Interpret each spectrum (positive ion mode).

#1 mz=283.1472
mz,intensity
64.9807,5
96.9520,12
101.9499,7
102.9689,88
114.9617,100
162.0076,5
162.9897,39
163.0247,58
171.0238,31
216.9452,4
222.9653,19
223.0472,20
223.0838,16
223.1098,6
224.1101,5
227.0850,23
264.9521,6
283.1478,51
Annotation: Ion formula probably C12H28O3PS+. tR 1033 s.

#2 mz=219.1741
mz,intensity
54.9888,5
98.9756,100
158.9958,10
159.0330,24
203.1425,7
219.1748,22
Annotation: Ion formula probably C15H23O+. The call may need more than this one scan. Some main peaks are unassigned, so the spectrum may be mixed. tR 1071 s.

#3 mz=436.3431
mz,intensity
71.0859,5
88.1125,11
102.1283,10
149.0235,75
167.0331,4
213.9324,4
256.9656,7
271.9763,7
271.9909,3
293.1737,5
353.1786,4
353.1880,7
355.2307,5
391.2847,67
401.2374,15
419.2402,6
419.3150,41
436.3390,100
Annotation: Fragment formulas: 419.3150 C26H43O4+, 391.2847 C24H39O4+, 293.1737 C17H25O4+, 167.0331 C8H7O4+, 149.0235 C8H5O3+, 71.0859 C5H11+. Ion C26H46NO4+, likely [M+NH4]+ of C26H42O4; structure open. Confidence 0.88. tR 948 s.

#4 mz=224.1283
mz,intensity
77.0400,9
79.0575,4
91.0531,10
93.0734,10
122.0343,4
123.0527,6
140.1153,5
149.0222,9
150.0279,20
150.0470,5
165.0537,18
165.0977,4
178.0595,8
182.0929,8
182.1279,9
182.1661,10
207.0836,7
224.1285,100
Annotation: Ion formula probably C12H18NO3+. tR 1073 s.

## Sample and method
Organism or sample type: Homo sapiens
Sample metadata: material: plasma
Project: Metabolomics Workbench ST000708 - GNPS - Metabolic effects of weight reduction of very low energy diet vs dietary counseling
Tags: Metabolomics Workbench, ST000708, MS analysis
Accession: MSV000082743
